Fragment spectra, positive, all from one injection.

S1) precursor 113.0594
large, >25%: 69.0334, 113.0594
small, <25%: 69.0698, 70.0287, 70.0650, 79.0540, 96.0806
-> Fragments with one fitting formula: 79.0540 C6H7+, 69.0334 C4H5O+. Formula: undetermined. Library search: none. It comes off at 6.5 min.

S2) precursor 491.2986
large, >25%: 71.0490 [C4H7O+], 83.0853 [C6H11+], 111.0801 [C7H11O+], 127.0750 [C7H11O2+], 129.0907 [C7H13O2+], 219.1373 [C14H19O2+], 347.2205 [C21H31O4+]
small, <25%: 189.0906 [C12H13O2+], 217.1217 [C14H17O2+], 329.2100 [C21H29O3+]
-> Best ion formula, uncertain: C28H43O7+. (p = 0.81). It comes off at 4.8 min.

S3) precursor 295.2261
large, >25%: 67.0542 [C5H7+], 69.0698 [C5H9+], 81.0697 [C6H9+], 83.0853 [C6H11+], 86.0598, 93.0696 [C7H9+], 95.0853 [C7H11+], 107.0852 [C8H11+], 109.1009 [C8H13+], 277.2162 [C18H29O2+ (loss of H2O)]
-> The ion is C18H31O3+. (p = 1.00). It comes off at 6.2 min.

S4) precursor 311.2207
large, >25%: 293.2108 [C18H29O3+ (loss of H2O)]
small, <25%: 71.0867, 81.0711, 95.0867, 97.1025, 99.0817, 107.0867, 125.0958 [C8H13O+], 275.2006 [C18H27O2+ (loss of 2 H2O)], 294.2142
-> Ion C18H31O4+, likely [M+H]+ of C18H30O4; structure open. This scan alone may not settle the call. (p = 0.78). It comes off at 6.3 min.

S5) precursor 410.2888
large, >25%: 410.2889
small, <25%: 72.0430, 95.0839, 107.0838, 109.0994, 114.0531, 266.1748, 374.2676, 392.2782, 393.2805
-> Precursor loses H2O to 392.2782, 2 H2O to 374.2676. Ranked ion formulas (unconfirmed): C23H40NO5+, score 0.92. Top candidate: [M+H]+ of C23H39NO5. Under C23H40NO5+: peaks explained: 392.2782 C23H38NO4+, 374.2676 C23H36NO3+, 266.1748 C15H24NO3+. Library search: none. It comes off at 4.3 min.

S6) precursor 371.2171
large, >25%: 55.0544 [C4H7+], 69.0698 [C5H9+], 97.1010 [C7H13+], 123.0801 [C8H11O+], 129.0543 [C6H9O3+], 141.0656, 147.0648 [C6H11O4+], 165.1269 [C11H17O+], 371.2174 [C21H32NaO4+ (precursor)]
small, <25%: 95.0853 [C7H11+]
-> Ion C21H32NaO4+, likely [M+Na]+ of C21H32O4; structure open. This scan alone may not settle the call. (p = 0.80). It comes off at 6.5 min.

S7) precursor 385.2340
large, >25%: 177.0518 [C8H10NaO3+], 385.2338 [C22H34NaO4+ (precursor)]
small, <25%: 149.1322 [C11H17+], 178.0553, 218.0781, 325.2130 [C20H30NaO2+ (loss of C2H4O2)], 367.2230 [C22H32NaO3+ (loss of H2O)], 367.2631
-> Ion C22H34NaO4+, likely [M+Na]+ of C22H34O4; structure open. Class: Prenol lipids. (p = 0.89). It comes off at 6.5 min.
Structure candidates for C22H34O4 [M+Na]+, most likely first: Bicycloalternarene 5, COC1CCC(=O)C(CC2C(C(C)=CCC=C(C)C)CCC2(C)O)=C1O (0.07); Tricycloalternarene 11b, COC1CCC2=C(CC3C(C(C)CCCC(C)CO)=CCC3(C)O2)C1=O (0.05); Tricycloalternarene 11a, COC1CCC(=O)C2=C1OC1(C)CC=C(C(C)CCCC(C)CO)C1C2 (0.03); something else (0.85)

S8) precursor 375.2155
large, >25%: 60.0445, 85.0282 [C4H5O2+], 123.0437 [C7H7O2+], 139.0386 [C7H7O3+], 145.1008 [C11H13+], 147.1164 [C11H15+], 187.1476 [C14H19+], 316.2836, 325.1788 [C21H25O3+ (loss of CH6O2)], 375.2169 [C22H31O5+ (precursor)]
-> The ion is C22H31O5+. (p = 1.00). It comes off at 5.3 min.

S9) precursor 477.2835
large, >25%: 58.0652, 85.0645 [C5H9O+], 113.0593 [C6H9O2+], 185.0916, 405.2408 [C27H33O3+ (loss of H8O4)], 423.2515 [C27H35O4+ (loss of 3 H2O)], 441.2618 [C27H37O5+ (loss of 2 H2O)], 459.2719 [C27H39O6+ (loss of H2O)], 477.2829 [C27H41O7+ (precursor)]
small, <25%: 442.2651
-> The ion is C27H41O7+. This scan alone may not settle the call. (p = 0.97). It comes off at 4.3 min.

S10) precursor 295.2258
large, >25%: 67.0542 [C5H7+], 69.0698 [C5H9+], 81.0697 [C6H9+], 83.0853 [C6H11+], 93.0696 [C7H9+], 95.0853 [C7H11+], 107.0851 [C8H11+], 109.1009 [C8H13+], 121.1008, 277.2157 [C18H29O2+ (loss of H2O)]
-> Ion C18H31O3+, likely [M+H]+ of C18H30O3; structure open. (p = 0.81). It comes off at 5.7 min.

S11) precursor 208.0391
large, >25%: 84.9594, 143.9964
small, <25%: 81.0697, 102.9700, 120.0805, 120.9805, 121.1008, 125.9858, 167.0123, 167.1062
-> Likely calcium adduct ion: CaC7H10N3O2+. This scan alone may not settle the call. (p = 0.79). It comes off at 6.6 min.

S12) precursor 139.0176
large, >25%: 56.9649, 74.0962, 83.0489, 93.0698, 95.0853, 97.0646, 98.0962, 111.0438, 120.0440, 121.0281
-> Likely calcium adduct ion: CaC4H7N2O+. This scan alone may not settle the call. (p = 0.77). It comes off at 6.3 min.

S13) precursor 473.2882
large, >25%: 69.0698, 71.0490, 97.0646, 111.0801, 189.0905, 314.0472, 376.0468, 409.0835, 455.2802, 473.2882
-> Fragments with one fitting formula: 111.0801 C7H11O+, 97.0646 C6H9O+, 71.0490 C4H7O+, 69.0698 C5H9+. Formula: undetermined. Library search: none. It comes off at 4.7 min.

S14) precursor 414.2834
large, >25%: 58.0652, 119.0852 [C9H11+], 193.0466, 221.1528 [C14H21O2+], 229.1579, 247.1685, 256.1798, 265.1791 [C16H25O3+], 312.1696, 379.2456
-> Best ion formula, uncertain: C22H40NO6+. (p = 0.76). It comes off at 5.0 min.

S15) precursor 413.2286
large, >25%: 273.1817 [C16H26NaO2+], 413.2282 [C23H34NaO5+ (precursor)]
small, <25%: 163.0360 [C7H8NaO3+], 274.1849
-> Tentatively Tricycloalternarene D, CC(=O)COC(C)CCCC(C)C1=CCC2(C)OC3=C(CC12)C(=O)C(O)CC3 or a related isomer (C23H34O5, [M+Na]+). (p = 0.51). It comes off at 6.5 min.
Structure candidates for C23H34O5 [M+Na]+, most likely first: Tricycloalternarene D, CC(=O)COC(C)CCCC(C)C1=CCC2(C)OC3=C(CC12)C(=O)C(O)CC3 (0.42); CC(=O)OCC(C)CCCC(C)C1=CCC2(C)OC3=C(CC12)C(=O)C(O)CC3 (0.10); something else (0.48)

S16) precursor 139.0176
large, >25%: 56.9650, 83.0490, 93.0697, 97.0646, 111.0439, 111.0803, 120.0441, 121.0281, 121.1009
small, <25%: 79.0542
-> Formula: undetermined. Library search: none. It comes off at 5.9 min.

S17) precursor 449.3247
large, >25%: 85.0646 [C5H9O+], 113.0594 [C6H9O2+], 253.1944, 271.2049 [C19H27O+], 283.2411 [C21H31+], 395.2931 [C27H39O2+ (loss of 3 H2O)], 413.3033 [C27H41O3+ (loss of 2 H2O)], 431.3139 [C27H43O4+ (loss of H2O)], 449.3243 [C27H45O5+ (precursor)]
small, <25%: 74.0962
-> Best ion formula, uncertain: C27H45O5+. (p = 0.59). It comes off at 5.7 min.

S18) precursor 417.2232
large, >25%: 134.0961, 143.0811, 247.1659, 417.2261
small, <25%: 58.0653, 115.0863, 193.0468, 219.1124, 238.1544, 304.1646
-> Best ion formula, uncertain: C22H34NaO6+. It comes off at 4.3 min.

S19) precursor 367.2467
large, >25%: 81.0696 [C6H9+], 95.0852 [C7H11+], 109.1009 [C8H13+], 163.0361, 207.1007 [C12H15O3+], 227.1401, 331.2250 [C21H31O3+ (loss of 2 H2O)]
small, <25%: 221.1152, 313.2143, 349.2356 [C21H33O4+ (loss of H2O)]
-> Ion C21H35O5+, likely [M+H]+ of C21H34O5; structure open. (p = 0.88). It comes off at 5.0 min.

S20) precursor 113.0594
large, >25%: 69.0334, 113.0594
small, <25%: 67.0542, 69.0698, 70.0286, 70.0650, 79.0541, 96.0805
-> Fragments with one fitting formula: 79.0541 C6H7+, 70.0286 C3H4NO+, 69.0698 C5H9+, 69.0334 C4H5O+, 67.0542 C5H7+. Formula: undetermined. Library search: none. It comes off at 6.0 min.

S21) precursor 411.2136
large, >25%: 205.0466 [C9H10NaO4+], 269.1893 [C19H25O+], 411.2131 [C23H32NaO5+ (precursor)]
small, <25%: 71.0490 [C4H7O+], 85.0646 [C5H9O+], 113.0594 [C6H9O2+], 163.1476 [C12H19+], 214.1068, 229.1557 [C14H22NaO+], 371.2183
-> Ion C23H32NaO5+, likely [M+Na]+ of C23H32O5; structure open. (p = 0.89). It comes off at 5.9 min.

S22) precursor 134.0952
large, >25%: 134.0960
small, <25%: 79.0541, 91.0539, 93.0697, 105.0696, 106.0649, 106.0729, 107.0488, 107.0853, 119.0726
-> Fragments with one fitting formula: 107.0853 C8H11+, 106.0649 C7H8N+, 105.0696 C8H9+, 93.0697 C7H9+, 91.0539 C7H7+, 79.0541 C6H7+. Formula: undetermined. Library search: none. It comes off at 4.6 min.

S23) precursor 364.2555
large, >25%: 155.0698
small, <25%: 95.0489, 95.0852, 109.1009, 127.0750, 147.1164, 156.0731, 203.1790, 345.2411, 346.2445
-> Best ion formula, uncertain: C22H35O4+. What was isolated is the M+1 isotope of that ion. (p = 0.72). It comes off at 6.6 min.

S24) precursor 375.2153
large, >25%: 123.0418, 151.0385 [C8H7O3+], 167.0334 [C8H7O4+], 219.1008 [C13H15O3+], 357.2049 [C22H29O4+ (loss of H2O)]
small, <25%: 97.0628, 109.0991, 339.1942 [C22H27O3+ (loss of 2 H2O)], 358.2081, 375.2152 [C22H31O5+ (precursor)]
-> Ion C22H31O5+, likely [M+H]+ of C22H30O5; structure open. (p = 0.88). It comes off at 5.1 min.

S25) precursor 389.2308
large, >25%: 109.1009 [C8H13+], 329.2101 [C21H29O3+ (loss of C2H4O2)]
small, <25%: 95.0489 [C6H7O+], 119.0853 [C9H11+], 123.0437 [C7H7O2+], 141.0543 [C7H9O3+], 145.1008 [C11H13+], 147.1164 [C11H15+], 189.1633 [C14H21+], 311.1994 [C21H27O2+ (loss of C2H6O3)]
-> Ion C23H33O5+, likely [M+H]+ of C23H32O5; structure open. Class: Prenol lipids. (p = 0.89). It comes off at 5.6 min.
Structure candidates for C23H32O5 [M+H]+, most likely first: Tricycloalternarene b, CC(=O)OCC(C)=CCCC(C)C1=CCC2(C)OC3=C(CC12)C(=O)C(O)CC3 (0.11); CC(=O)OC(C)(C)C=CCC(C)C1=CCC2(C)OC3=C(CC12)C(=O)C(O)CC3 (in silico) (0.04); CC(=O)OCC(C)=CCCC(C)C1=CCC2(C)OC3=C(CC12)C(=O)CCC3O (in silico) (0.04); something else (0.81)

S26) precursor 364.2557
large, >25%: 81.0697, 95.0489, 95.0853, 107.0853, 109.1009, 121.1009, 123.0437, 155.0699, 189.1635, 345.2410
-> Best ion formula, uncertain: C22H35O4+. What was isolated is the M+1 isotope of that ion. (p = 0.50). It comes off at 6.1 min.

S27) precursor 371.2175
large, >25%: 97.1009 [C7H13+], 147.0647 [C6H11O4+], 371.2182 [C21H32NaO4+ (precursor)]
small, <25%: 55.0544 [C4H7+], 109.1009 [C8H13+], 123.0800 [C8H11O+], 129.0542 [C6H9O3+], 141.0654, 163.0361 [C7H8NaO3+], 282.1692
-> Ion C21H32NaO4+, likely [M+Na]+ of C21H32O4; structure open. This scan alone may not settle the call. (p = 0.88). It comes off at 6.0 min.

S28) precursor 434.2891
large, >25%: 109.1010 [C8H13+], 329.2102 [C21H29O3+]
small, <25%: 59.0605, 145.1007 [C11H13+], 147.1165 [C11H15+], 189.1634 [C14H21+], 273.2140, 311.1996, 330.2138, 415.3133
-> Ion C25H40NO5+, likely [M+NH4]+ of C25H36O5; structure open. (p = 0.83). It comes off at 6.4 min.

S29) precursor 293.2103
large, >25%: 67.0542 [C5H7+], 81.0697 [C6H9+], 93.0696 [C7H9+], 95.0853 [C7H11+], 107.0853 [C8H11+], 121.1008, 229.0854, 257.0801, 275.0907
small, <25%: 149.0957 [C10H13O+]
-> The ion is C18H29O3+. (p = 1.00). It comes off at 6.5 min.

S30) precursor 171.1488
large, >25%: 72.0443 [C3H6NO+ (loss of C6H13N)], 89.0707 [C3H9N2O+ (loss of C6H10)], 100.1119 [C6H14N+ (loss of C3H5NO)], 171.1487 [C9H19N2O+ (precursor)]
small, <25%: 83.0853 [C6H11+ (loss of C3H8N2O)], 84.0443 [C4H6NO+ (loss of C5H13N)], 109.1010 [C8H13+ (loss of CH6N2O)], 130.0495, 142.1461, 148.9767
-> Ion C9H19N2O+, likely [M+H]+ of C9H18N2O; structure open. (p = 0.89). It comes off at 6.5 min.
Structure candidates for C9H18N2O [M+H]+, most likely first: 3-Cyclohexyl-1,1-dimethylurea, CN(C)C(=O)NC1CCCCC1 (0.16); something else (0.84)

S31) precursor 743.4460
large, >25%: 177.0517 [C8H10NaO3+], 229.1557 [C14H22NaO+], 383.2179 [C22H32NaO4+]
small, <25%: 384.2214
-> Best ion formula, uncertain: C44H64NaO8+. (p = 0.81). It comes off at 5.8 min.

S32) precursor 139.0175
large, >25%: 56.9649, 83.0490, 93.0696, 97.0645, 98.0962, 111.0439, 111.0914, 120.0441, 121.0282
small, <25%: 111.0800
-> Likely calcium adduct ion: CaC4H7N2O+. This scan alone may not settle the call. (p = 0.77). It comes off at 6.5 min.

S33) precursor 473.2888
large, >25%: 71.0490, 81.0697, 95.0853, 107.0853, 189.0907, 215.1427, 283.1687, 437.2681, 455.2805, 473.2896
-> Precursor loses 2 H2O to 437.2681. Fragments with one fitting formula: 107.0853 C8H11+, 95.0853 C7H11+, 81.0697 C6H9+, 71.0490 C4H7O+. Formula: undetermined. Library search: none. It comes off at 5.1 min.

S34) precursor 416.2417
large, >25%: 58.0653 [C3H8N+], 134.0961 [C9H12N+], 143.0812, 166.0494 [C8H8NO3+], 190.0494 [C10H8NO3+], 271.2049 [C19H27O+], 304.1646
small, <25%: 115.0864, 120.0653 [C4H10NO3+], 208.0600 [C10H10NO4+]
-> Ion C24H34NO5+, likely [M+H]+ of C24H33NO5; structure open. This scan alone may not settle the call. (p = 0.78). It comes off at 5.3 min.

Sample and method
Organism or sample type: Alternaria
Instrument: Q Exactive
Sample metadata: time: 3 weeks; method: C18 reverse phase, positive ESI, Q Exactive; material: fungal culture extract; extract: ethyl acetate
Title: Chemical and Genetic Fungal Diversity
